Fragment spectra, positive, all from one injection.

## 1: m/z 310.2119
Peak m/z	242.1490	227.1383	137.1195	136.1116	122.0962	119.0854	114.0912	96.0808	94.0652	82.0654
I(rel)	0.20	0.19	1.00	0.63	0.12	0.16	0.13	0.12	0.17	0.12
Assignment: Small ions: 136.1116 C9H14N+, 122.0962 C8H12N+, 119.0854 C9H11+, 96.0808 C6H10N+, 94.0652 C6H8N+, 82.0654 C5H8N+. Formula: undetermined. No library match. Eluted at 3.5 min.

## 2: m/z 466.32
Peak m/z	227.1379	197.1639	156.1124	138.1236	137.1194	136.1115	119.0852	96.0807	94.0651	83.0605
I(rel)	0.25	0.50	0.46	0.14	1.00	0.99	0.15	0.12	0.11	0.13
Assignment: Small ions: 119.0852 C9H11+, 96.0807 C6H10N+, 94.0651 C6H8N+, 83.0605 C4H7N2+. Formula: undetermined. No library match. Eluted at 3.5 min.

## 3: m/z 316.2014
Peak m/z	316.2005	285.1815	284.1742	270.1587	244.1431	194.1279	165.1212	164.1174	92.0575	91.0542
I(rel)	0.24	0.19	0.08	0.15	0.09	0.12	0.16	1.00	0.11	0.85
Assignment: Small ions: 91.0542 C7H7+. Possible markers: 91.0542 (benzyl or tropylium). Formula: undetermined. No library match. Eluted at 3.5 min.

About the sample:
Source: Euphorbiaceae
Mass spectrometer: Q-Exactive Plus
Preparation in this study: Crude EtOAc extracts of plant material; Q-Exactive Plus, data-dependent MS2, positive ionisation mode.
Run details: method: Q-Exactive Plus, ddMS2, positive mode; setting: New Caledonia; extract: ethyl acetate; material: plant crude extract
Data set: New Caledonian Euphorbiaceae part1
MassIVE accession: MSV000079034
